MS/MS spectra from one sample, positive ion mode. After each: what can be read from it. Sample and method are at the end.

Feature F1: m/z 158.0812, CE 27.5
55.019  510 (C3H3O+)
55.055  600 (C4H7+)
56.050  670 (C3H6N+)
56.966  1980
57.936  880
59.061  480
69.034  3379 (C4H5O+ (C3H7NO2 lost))
69.071  530 (C5H9+ (C2H3NO3 lost))
70.066  2529 (C4H8N+ (C3H4O3 lost))
72.045  1870 (C3H6NO+ (C4H6O2 lost))
72.082  2480 (C4H10N+ (C3H2O3 lost))
83.061  550
84.045  920 (C4H6NO+ (C3H6O2 lost))
84.081  1720 (C5H10N+ (C2H2O3 lost))
86.061  2810 (C4H8NO+ (C3H4O2 lost))
87.045  9989 (C4H7O2+ (C3H5NO lost))
94.066  2690 (C6H8N+ (CH2O2 + H2O lost))
95.074  510
96.045  2120 (C5H6NO+ (C2H6O2 lost))
96.081  650 (C6H10N+ (CH2O3 lost))
98.061  9667 (C5H8NO+ (C2H4O2 lost))
98.976  6078
112.076  6210 (C6H10NO+ (CH2O2 lost))
114.055  2539 (C5H8NO2+ (C2H4O lost))
116.973  3169
116.986  7489
117.057  490
119.073  1290
122.060  840 (C7H8NO+ (2 H2O lost))
132.081  1520
134.997  6738
140.071  9999 (C7H10NO2+ (H2O lost))
140.107  2390
152.969  1150
153.007  1230
158.081  4199 (C7H12NO3+ (precursor))
What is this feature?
Likely formula C7H11NO3 ([M+H]+, ion C7H12NO3+).

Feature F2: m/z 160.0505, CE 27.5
56.966  60
65.039  80 (C5H5+ (C3HN3O lost))
92.050  300 (C6H6N+ (C2N2O lost))
105.045  310 (C6H5N2+ (C2HNO lost))
105.070  60
118.065  240
118.967  140
132.056  1479 (C7H6N3+ (CO lost))
132.081  120
135.055  210
160.051  9999 (C8H6N3O+ (precursor))
What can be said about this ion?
Likely formula C8H5N3O ([M+H]+, ion C8H6N3O+).
Candidates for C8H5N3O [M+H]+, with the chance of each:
- 2-isocyanato-1H-benzimidazole, O=C=Nc1nc2ccccc2[nH]1 9%
- N=C1N=c2ccccc2=NC1=O (in silico) 3%
- none of these 88%

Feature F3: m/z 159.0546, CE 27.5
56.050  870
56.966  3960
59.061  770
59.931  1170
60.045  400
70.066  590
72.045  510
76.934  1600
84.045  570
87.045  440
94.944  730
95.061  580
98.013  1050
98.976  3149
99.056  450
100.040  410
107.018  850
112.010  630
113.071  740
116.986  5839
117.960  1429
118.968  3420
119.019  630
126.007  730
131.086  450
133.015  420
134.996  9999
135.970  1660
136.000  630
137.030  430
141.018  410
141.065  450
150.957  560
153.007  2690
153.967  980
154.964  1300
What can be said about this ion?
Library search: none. No confident formula. Small ions: 95.061 C5H7N2+, 84.045 C4H6NO+.

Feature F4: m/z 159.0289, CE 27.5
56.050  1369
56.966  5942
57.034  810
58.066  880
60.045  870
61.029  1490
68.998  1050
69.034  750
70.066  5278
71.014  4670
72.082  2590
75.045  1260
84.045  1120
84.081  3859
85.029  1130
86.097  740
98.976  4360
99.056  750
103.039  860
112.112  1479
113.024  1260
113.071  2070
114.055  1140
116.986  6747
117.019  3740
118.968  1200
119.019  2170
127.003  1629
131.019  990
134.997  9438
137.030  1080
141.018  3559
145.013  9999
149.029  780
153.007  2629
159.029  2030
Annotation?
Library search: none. No confident formula. Losses from the precursor: H2O to 141.018, CH4O to 127.003, C2H2O to 117.019, CH2O2 to 113.024. Small ions: 127.003 C5H3O4+, 117.019 C4H5O4+, 113.024 C5H5O3+, 103.039 C4H7O3+, 85.029 C4H5O2+, 75.045 C3H7O2+.

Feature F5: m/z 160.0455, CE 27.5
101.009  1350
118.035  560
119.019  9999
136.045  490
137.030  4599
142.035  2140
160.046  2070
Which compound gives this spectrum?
Likely magnesium adduct ion: MgC4H10NO4+.

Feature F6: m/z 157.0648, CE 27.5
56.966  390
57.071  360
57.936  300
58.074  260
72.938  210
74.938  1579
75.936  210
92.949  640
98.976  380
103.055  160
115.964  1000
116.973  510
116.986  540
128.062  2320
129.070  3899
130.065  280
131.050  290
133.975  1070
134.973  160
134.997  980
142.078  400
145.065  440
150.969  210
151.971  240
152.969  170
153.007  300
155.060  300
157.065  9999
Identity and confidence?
Composition C11H9O+; not identified further.

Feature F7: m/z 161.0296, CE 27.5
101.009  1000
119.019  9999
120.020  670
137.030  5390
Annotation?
Likely magnesium adduct ion: MgC4H9O5+.

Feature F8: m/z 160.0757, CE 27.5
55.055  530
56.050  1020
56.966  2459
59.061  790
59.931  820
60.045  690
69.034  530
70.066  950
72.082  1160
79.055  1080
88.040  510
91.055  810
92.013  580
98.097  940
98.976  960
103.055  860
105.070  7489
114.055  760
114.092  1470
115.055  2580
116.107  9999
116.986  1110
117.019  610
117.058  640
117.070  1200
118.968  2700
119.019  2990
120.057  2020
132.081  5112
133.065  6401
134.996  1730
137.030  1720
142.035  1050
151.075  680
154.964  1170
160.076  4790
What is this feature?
Composition C10H10NO+; not identified further.

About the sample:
Species named by the depositors: Cucurbita moschata
Mass spectrometer: Q Exactive
Title: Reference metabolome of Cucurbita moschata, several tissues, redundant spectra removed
